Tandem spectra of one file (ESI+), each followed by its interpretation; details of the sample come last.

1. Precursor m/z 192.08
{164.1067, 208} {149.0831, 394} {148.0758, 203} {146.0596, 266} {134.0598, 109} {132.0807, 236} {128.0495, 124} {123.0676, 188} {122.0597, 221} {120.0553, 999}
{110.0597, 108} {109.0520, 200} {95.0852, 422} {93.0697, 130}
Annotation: No confident formula. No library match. Retention time: 285 s.

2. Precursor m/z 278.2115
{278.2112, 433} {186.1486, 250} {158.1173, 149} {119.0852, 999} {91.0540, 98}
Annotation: No confident formula. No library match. Retention time: 289 s.

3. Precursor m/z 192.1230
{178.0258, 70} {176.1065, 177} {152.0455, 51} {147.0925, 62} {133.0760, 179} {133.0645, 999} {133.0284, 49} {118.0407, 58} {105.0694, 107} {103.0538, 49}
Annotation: No confident formula. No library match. Retention time: 291 s.

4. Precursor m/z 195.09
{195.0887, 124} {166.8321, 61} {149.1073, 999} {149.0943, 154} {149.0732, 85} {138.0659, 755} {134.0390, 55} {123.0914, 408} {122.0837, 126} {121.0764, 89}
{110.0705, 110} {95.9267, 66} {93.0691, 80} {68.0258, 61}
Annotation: No confident formula. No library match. Retention time: 293 s.

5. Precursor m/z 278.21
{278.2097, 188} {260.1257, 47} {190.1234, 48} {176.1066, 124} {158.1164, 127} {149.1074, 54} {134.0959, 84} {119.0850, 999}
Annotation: No confident formula. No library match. Retention time: 310 s.

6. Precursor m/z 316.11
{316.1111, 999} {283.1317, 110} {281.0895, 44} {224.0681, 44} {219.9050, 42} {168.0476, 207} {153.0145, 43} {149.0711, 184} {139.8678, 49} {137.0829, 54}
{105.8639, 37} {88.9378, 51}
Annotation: No confident formula. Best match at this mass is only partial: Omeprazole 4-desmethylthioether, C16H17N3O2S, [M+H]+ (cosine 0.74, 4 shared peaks). Retention time: 314 s.

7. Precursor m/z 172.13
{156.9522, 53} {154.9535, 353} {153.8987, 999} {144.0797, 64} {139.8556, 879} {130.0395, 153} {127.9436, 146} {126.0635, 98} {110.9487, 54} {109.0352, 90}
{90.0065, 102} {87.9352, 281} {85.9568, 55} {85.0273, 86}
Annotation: No confident formula. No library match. Retention time: 415 s.

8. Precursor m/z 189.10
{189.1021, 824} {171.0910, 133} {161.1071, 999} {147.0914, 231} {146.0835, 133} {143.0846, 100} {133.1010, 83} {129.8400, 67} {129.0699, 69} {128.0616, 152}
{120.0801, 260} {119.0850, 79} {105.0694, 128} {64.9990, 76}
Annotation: No confident formula. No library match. Retention time: 453 s.

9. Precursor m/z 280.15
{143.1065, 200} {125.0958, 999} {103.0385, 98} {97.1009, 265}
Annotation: No confident formula. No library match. Retention time: 464 s.

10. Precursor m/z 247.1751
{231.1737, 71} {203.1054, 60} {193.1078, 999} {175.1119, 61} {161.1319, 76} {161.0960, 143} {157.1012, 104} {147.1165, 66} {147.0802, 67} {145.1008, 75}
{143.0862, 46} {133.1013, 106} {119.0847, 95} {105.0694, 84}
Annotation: No confident formula. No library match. Retention time: 490 s.

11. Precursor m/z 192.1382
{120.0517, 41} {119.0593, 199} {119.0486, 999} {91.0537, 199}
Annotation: No confident formula. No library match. Retention time: 502 s.

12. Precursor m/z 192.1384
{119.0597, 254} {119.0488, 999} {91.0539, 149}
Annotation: No confident formula. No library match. Retention time: 531 s.

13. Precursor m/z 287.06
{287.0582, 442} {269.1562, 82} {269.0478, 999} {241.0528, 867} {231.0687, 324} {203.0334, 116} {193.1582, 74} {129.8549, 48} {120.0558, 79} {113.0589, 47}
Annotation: No confident formula. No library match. Retention time: 540 s.

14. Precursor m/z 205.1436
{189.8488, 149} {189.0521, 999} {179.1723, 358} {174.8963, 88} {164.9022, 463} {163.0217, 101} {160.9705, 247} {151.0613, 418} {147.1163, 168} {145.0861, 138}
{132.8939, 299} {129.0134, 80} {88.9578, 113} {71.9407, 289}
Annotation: No confident formula. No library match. Retention time: 541 s.

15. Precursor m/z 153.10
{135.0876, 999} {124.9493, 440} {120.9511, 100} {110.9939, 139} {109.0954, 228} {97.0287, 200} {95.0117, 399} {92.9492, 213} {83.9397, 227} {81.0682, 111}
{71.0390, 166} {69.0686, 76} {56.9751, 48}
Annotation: No confident formula. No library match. Retention time: 544 s.

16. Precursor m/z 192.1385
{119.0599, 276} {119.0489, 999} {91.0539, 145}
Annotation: No confident formula. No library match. Retention time: 546 s.

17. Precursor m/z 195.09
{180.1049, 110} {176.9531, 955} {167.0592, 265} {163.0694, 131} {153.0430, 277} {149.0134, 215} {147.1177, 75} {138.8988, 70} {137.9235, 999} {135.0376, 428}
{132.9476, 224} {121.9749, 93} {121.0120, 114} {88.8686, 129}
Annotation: No confident formula. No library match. Retention time: 546 s.

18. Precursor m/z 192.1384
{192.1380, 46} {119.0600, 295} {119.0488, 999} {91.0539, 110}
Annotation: No confident formula. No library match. Retention time: 574 s.

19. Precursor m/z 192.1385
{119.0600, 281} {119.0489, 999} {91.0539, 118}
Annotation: No confident formula. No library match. Retention time: 587 s.

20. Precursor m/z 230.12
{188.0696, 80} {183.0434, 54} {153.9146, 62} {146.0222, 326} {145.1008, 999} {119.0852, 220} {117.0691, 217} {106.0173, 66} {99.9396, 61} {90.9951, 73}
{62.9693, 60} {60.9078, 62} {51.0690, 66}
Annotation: No confident formula. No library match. Retention time: 600 s.

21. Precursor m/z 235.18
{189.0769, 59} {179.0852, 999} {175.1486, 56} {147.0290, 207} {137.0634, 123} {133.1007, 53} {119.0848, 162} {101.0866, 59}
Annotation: No confident formula. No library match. Retention time: 602 s.

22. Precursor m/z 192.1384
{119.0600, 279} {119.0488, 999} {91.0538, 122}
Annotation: No confident formula. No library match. Retention time: 616 s.

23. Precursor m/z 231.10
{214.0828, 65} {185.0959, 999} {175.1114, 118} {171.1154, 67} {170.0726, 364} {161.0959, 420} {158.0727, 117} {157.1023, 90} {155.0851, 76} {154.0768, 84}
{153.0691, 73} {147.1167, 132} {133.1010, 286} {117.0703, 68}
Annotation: No confident formula. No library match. Retention time: 618 s.

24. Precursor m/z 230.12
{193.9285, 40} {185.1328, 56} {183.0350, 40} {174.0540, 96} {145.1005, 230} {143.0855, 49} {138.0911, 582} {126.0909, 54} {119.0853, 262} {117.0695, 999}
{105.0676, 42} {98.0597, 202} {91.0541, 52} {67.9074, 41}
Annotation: No confident formula. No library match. Retention time: 627 s.

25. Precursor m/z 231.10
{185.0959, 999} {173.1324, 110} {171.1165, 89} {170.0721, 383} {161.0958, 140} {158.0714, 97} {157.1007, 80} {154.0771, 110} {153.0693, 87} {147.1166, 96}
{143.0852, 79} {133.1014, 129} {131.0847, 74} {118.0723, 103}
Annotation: No confident formula. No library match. Retention time: 632 s.

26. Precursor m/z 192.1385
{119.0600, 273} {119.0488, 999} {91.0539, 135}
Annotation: No confident formula. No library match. Retention time: 647 s.

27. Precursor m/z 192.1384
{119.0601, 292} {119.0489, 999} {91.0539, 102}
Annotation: No confident formula. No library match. Retention time: 661 s.

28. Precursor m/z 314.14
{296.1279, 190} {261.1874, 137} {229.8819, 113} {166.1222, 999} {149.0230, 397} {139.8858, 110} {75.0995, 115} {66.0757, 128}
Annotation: No confident formula. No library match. Retention time: 662 s.

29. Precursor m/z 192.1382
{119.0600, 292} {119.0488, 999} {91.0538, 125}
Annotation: No confident formula. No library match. Retention time: 689 s.

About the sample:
MS platform: LTQ Orbitrap XL
Study design: Non-target screening of polar organic contaminants in Swiss wastewater effluent using high resolution MS/MS.
Preparation in this study: LC-HRMS/MS on LTQ Orbitrap XL, positive electrospray ionization mode.
Method: positive mode, LTQ Orbitrap XL
Material: wastewater effluent
Data set: Characterising Swiss Wastewater with HR-MS/MS 2014
MassIVE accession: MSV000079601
